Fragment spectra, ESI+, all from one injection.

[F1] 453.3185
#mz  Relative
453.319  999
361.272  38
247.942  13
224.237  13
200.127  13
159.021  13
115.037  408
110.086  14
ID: C24H46NaO6+; most likely C24H46O6 as [M+Na]+. No structure assigned. (p = 0.70). Elutes at 6.5 min.
Candidates for C24H46O6 [M+Na]+, with the chance of each: Sorbitan stearate, CCCCCCCCCCCCCCCCCC(=O)OCC(O)C1OCC(O)C1O, p=0.49; other, p=0.51
Fragment ions: m/z 453.319 C24H46NaO6+ (precursor); m/z 361.272 C21H38NaO3+ (loss of C3H8O3); m/z 115.037 C3H8NaO3+

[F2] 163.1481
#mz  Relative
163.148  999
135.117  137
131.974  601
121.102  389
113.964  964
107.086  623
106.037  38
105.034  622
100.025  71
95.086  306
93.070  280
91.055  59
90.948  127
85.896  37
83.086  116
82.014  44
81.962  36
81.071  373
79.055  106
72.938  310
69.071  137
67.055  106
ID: Tentative composition C12H19+. Elutes at 6.6 min.

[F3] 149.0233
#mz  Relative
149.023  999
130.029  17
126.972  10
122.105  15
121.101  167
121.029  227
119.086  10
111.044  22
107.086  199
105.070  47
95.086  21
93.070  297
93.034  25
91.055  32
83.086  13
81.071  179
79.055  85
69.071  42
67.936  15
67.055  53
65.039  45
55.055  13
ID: The ion is C8H5O3+. Elutes at 6.7 min.

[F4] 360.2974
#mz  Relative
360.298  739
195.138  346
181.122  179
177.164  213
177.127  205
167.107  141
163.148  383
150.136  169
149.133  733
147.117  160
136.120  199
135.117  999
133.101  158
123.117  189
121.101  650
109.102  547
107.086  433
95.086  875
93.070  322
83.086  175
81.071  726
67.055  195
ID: Small ions: 163.148 C12H19+, 149.133 C11H17+, 147.117 C11H15+, 135.117 C10H15+, 133.101 C10H13+, 123.117 C9H15+, 121.101 C9H13+, 109.102 C8H13+, 107.086 C8H11+, 95.086 C7H11+, 93.070 C7H9+, 83.086 C6H11+, 81.071 C6H9+, 67.055 C5H7+. Elutes at 6.7 min.

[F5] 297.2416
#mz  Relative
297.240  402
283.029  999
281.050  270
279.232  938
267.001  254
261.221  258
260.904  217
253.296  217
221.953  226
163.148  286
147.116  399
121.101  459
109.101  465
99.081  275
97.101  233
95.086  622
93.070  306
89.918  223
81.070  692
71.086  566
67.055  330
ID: The ion is C18H33O3+. (p = 1.00). Elutes at 6.7 min.
Fragment ions: m/z 297.240 C18H33O3+ (precursor); m/z 279.232 C18H31O2+ (loss of H2O); m/z 261.221 C18H29O+ (loss of 2 H2O); m/z 163.148 C12H19+; m/z 147.116 C11H15+; m/z 121.101 C9H13+; m/z 109.101 C8H13+; m/z 99.081 C6H11O+; m/z 97.101 C7H13+; m/z 95.086 C7H11+; m/z 93.070 C7H9+; m/z 81.070 C6H9+; m/z 71.086 C5H11+; m/z 67.055 C5H7+

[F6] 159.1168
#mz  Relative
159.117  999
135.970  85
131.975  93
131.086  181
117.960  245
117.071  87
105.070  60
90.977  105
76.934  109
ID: The ion is C12H15+. This scan alone may not settle the call. Elutes at 6.8 min.

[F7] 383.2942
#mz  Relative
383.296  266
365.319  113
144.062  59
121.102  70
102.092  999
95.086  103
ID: The ion is C26H39O2+. This scan alone may not settle the call. Some main peaks are unassigned, so the spectrum may be mixed. Elutes at 6.8 min.

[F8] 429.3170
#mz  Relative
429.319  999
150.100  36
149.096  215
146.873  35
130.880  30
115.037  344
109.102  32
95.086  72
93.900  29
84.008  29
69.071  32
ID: Tentative composition C22H46NaO6+. This scan alone may not settle the call. (p = 0.79). Elutes at 6.8 min.
Fragment ions: m/z 429.319 C22H46NaO6+ (precursor); m/z 149.096 C10H13O+; m/z 115.037 C3H8NaO3+; m/z 109.102 C8H13+; m/z 95.086 C7H11+; m/z 69.071 C5H9+

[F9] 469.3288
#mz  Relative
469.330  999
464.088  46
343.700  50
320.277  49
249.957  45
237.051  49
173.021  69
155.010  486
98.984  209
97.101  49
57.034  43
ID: Tentative composition C23H50O7P+. (p = 0.56). Elutes at 6.8 min.
Fragment ions: m/z 469.330 C23H50O7P+ (precursor); m/z 173.021 C3H10O6P+; m/z 155.010 C3H8O5P+; m/z 98.984 H4O4P+; m/z 97.101 C7H13+; m/z 57.034 C3H5O+

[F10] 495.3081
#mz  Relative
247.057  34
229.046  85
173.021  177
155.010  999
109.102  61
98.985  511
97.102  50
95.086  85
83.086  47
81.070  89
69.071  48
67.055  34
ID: C24H48O8P+; most likely C24H47O8P as [M+H]+. No structure assigned. Class: Glycerophospholipids. (p = 0.99). Elutes at 6.8 min.
Fragment ions: m/z 173.021 C3H10O6P+; m/z 155.010 C3H8O5P+; m/z 109.102 C8H13+; m/z 98.985 H4O4P+; m/z 97.102 C7H13+; m/z 95.086 C7H11+; m/z 83.086 C6H11+; m/z 81.070 C6H9+; m/z 69.071 C5H9+

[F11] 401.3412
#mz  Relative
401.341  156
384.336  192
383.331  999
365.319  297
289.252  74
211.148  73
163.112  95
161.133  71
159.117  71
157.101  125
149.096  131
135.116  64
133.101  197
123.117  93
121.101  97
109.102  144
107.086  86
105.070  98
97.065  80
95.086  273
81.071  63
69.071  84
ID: Tentatively 7-Oxocholesterol, CC(C)CCCC(C)C1CCC2C3C(=O)C=C4CC(O)CCC4(C)C3CCC12C or a related isomer (C27H44O2, [M+H]+). Class: Steroids and steroid derivatives. (p = 0.53). Elutes at 6.9 min.
Candidates for C27H44O2 [M+H]+, with the chance of each: 7-Oxocholesterol, CC(C)CCCC(C)C1CCC2C3C(=O)C=C4CC(O)CCC4(C)C3CCC12C, p=0.15; alfacalcidol, C=C1C(=CC=C2CCCC3(C)C2CCC3C(C)CCCC(C)C)CC(O)CC1O, p=0.12; cholesta-5,7-dien-3beta,25-diol, CC(CCCC(C)(C)O)C1CCC2C3=CC=C4CC(O)CCC4(C)C3CCC21C, p=0.06; C=C1CCC(O)CC1=CC=C1CC(O)CC2(C)C1CCC2C(C)CCCC(C)C, p=0.04; cholesta-5,7-dien-3beta,4beta-diol, CC(C)CCCC(C)C1CCC2C3=CC=C4C(O)C(O)CCC4(C)C3CCC21C, p=0.04; other, p=0.59
Fragment ions: m/z 401.341 C27H45O2+ (precursor); m/z 383.331 C27H43O+ (loss of H2O); m/z 289.252 C20H33O+; m/z 211.148 C16H19+; m/z 163.112 C11H15O+; m/z 161.133 C12H17+; m/z 159.117 C12H15+; m/z 157.101 C12H13+; m/z 149.096 C10H13O+; m/z 135.116 C10H15+; m/z 133.101 C10H13+; m/z 123.117 C9H15+; m/z 121.101 C9H13+; m/z 109.102 C8H13+; m/z 107.086 C8H11+; m/z 105.070 C8H9+; m/z 97.065 C6H9O+; m/z 95.086 C7H11+; m/z 81.071 C6H9+; m/z 69.071 C5H9+

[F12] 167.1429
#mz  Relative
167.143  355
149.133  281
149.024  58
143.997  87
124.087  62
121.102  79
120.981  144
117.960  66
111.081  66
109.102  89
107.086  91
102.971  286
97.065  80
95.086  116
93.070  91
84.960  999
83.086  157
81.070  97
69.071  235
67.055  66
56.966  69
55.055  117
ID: The ion is C11H19O+. Some main peaks are unassigned, so the spectrum may be mixed. Elutes at 6.9 min.

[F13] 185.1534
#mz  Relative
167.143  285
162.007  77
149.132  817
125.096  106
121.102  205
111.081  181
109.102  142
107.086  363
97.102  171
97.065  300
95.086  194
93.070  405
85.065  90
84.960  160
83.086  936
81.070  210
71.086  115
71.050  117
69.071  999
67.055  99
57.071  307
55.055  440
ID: [M+H]+ of C11H20O2; probably delta-Undecalactone, CCCCCCC1CCCC(=O)O1 or a near isomer. (p = 0.80). Elutes at 6.9 min.
Candidates, with the chance of each: delta-Undecalactone, CCCCCCC1CCCC(=O)O1 as [M+H]+, p=0.31; 11-hydroxyundecanoic acid, O=C(O)CCCCCCCCCCO as [M+H-H2O]+, p=0.06; CCCCCCC1(C)CCC(=O)O1 as [M+H]+, p=0.04; other, p=0.59
Fragment ions: m/z 167.143 C11H19O+ (loss of H2O); m/z 149.132 C11H17+ (loss of 2 H2O); m/z 125.096 C8H13O+ (loss of C3H8O); m/z 121.102 C9H13+ (loss of C2H8O2); m/z 111.081 C7H11O+ (loss of C4H10O); m/z 109.102 C8H13+ (loss of C3H8O2); m/z 107.086 C8H11+ (loss of C3H10O2); m/z 97.102 C7H13+ (loss of C4H8O2); m/z 97.065 C6H9O+ (loss of C5H12O); m/z 95.086 C7H11+ (loss of C4H10O2); m/z 93.070 C7H9+ (loss of C4H12O2); m/z 85.065 C5H9O+; m/z 83.086 C6H11+; m/z 81.070 C6H9+; m/z 71.086 C5H11+; m/z 71.050 C4H7O+; m/z 69.071 C5H9+; m/z 67.055 C5H7+; m/z 57.071 C4H9+; m/z 55.055 C4H7+

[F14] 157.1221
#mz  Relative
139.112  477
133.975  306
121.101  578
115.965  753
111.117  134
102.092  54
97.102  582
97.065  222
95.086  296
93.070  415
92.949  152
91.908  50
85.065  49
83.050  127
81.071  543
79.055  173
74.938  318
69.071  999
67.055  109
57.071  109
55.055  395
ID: C9H17O2+; most likely C9H16O2 as [M+H]+. No structure assigned. (p = 0.90). Elutes at 6.9 min.
Candidates for C9H16O2 [M+H]+, with the chance of each: Delta-nonalactone, CCCCC1CCCC(=O)O1, p=0.10; Allyl hexanoate, C=CCOC(=O)CCCCC, p=0.08; Hept-trans-2-en-1-yl acetate, CCCCC=CCOC(C)=O, p=0.06; 8-ethyloxocan-2-one, CCC1CCCCCC(=O)O1, p=0.06; -Nonanolactone, CCCCCC1CCC(=O)O1, p=0.05; other, p=0.65
Fragment ions: m/z 139.112 C9H15O+ (loss of H2O); m/z 121.101 C9H13+ (loss of 2 H2O); m/z 111.117 C8H15+ (loss of CH2O2); m/z 97.102 C7H13+ (loss of C2H4O2); m/z 97.065 C6H9O+ (loss of C3H8O); m/z 95.086 C7H11+ (loss of C2H6O2); m/z 93.070 C7H9+ (loss of C2H8O2); m/z 85.065 C5H9O+ (loss of C4H8O); m/z 83.050 C5H7O+ (loss of C4H10O); m/z 81.071 C6H9+ (loss of C3H8O2); m/z 79.055 C6H7+ (loss of C3H10O2); m/z 69.071 C5H9+ (loss of C4H8O2); m/z 67.055 C5H7+ (loss of C4H10O2); m/z 57.071 C4H9+; m/z 55.055 C4H7+

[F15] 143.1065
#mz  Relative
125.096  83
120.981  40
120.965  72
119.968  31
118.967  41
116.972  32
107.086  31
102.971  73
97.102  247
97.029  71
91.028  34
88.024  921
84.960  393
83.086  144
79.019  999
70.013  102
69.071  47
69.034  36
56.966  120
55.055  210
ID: C8H15O2+; most likely C8H14O2 as [M+H]+. No structure assigned. Some main peaks are unassigned, so the spectrum may be mixed. Elutes at 7.0 min.

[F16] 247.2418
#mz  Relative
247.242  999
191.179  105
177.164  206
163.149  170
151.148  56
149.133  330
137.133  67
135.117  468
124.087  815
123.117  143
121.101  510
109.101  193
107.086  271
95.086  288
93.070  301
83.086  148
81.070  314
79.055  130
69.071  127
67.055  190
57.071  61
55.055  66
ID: The ion is C18H31+. (p = 1.00). Elutes at 7.0 min.
Fragment ions: m/z 247.242 C18H31+ (precursor); m/z 191.179 C14H23+ (loss of C4H8); m/z 177.164 C13H21+ (loss of C5H10); m/z 163.149 C12H19+ (loss of C6H12); m/z 151.148 C11H19+ (loss of C7H12); m/z 149.133 C11H17+ (loss of C7H14); m/z 137.133 C10H17+; m/z 135.117 C10H15+; m/z 123.117 C9H15+; m/z 121.101 C9H13+; m/z 109.101 C8H13+; m/z 107.086 C8H11+; m/z 95.086 C7H11+; m/z 93.070 C7H9+; m/z 83.086 C6H11+; m/z 81.070 C6H9+; m/z 79.055 C6H7+; m/z 69.071 C5H9+; m/z 67.055 C5H7+; m/z 57.071 C4H9+; m/z 55.055 C4H7+

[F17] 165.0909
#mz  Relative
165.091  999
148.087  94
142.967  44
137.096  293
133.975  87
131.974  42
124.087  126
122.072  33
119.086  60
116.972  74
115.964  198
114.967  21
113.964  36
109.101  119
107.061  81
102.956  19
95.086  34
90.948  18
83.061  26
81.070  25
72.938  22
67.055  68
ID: Tentative composition C10H13O2+. Elutes at 7.0 min.

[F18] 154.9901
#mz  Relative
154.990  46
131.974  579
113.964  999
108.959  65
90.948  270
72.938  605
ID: Reads as inorganic or metal-containing ion. (p = 0.80). Elutes at 7.1 min.

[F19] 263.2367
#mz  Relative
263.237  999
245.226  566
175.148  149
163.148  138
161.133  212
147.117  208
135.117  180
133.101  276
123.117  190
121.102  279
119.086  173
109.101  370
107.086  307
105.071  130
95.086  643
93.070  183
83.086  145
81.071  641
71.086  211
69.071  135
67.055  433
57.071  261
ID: The ion is C18H31O+. Class: Fatty Acyls. (p = 1.00). Elutes at 7.1 min.
Fragment ions: m/z 263.237 C18H31O+ (precursor); m/z 245.226 C18H29+ (loss of H2O); m/z 175.148 C13H19+ (loss of C5H12O); m/z 163.148 C12H19+; m/z 161.133 C12H17+; m/z 147.117 C11H15+; m/z 135.117 C10H15+; m/z 133.101 C10H13+; m/z 123.117 C9H15+; m/z 121.102 C9H13+; m/z 119.086 C9H11+; m/z 109.101 C8H13+; m/z 107.086 C8H11+; m/z 105.071 C8H9+; m/z 95.086 C7H11+; m/z 93.070 C7H9+; m/z 83.086 C6H11+; m/z 81.071 C6H9+; m/z 71.086 C5H11+; m/z 69.071 C5H9+; m/z 67.055 C5H7+; m/z 57.071 C4H9+

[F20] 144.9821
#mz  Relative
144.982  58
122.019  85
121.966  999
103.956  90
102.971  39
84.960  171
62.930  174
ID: Reads as iron adduct ion (FeC3H7NO2+). (p = 0.97). Elutes at 7.2 min.

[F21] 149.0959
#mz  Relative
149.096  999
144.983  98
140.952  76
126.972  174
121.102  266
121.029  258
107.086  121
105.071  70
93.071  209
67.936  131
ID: The ion is C10H13O+. Elutes at 7.2 min.

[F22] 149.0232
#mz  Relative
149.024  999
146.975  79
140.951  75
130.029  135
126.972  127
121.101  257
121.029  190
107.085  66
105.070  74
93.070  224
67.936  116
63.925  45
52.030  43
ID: Tentative composition C8H5O3+. Elutes at 7.2 min.

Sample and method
Organism or sample type: Rattus norvegicus
Instrument: Q Exactive
Preparation in this study: Feces extracted in 50% methanol with bead homogenization, lyophilized, resuspended in 50% MeOH with sulfadimethoxine. Plasma extracted in 80% methanol. Vanquish UHPLC, Kinetex C18 column, Q Exactive, positive mode.
Extract: methanol-water methanol-water (1:1)
Treatment: prebiotic diet (GOS and polydextrose)
Sleep: sleep deprivation
Latitude and longitude as deposited: 42.06 N, 87.67 W
Strain: Sprague Dawley
Time: time point 4
Material: feces
Method: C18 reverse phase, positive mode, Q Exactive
Project: ONR Primary - Stool and Plasma
Tags: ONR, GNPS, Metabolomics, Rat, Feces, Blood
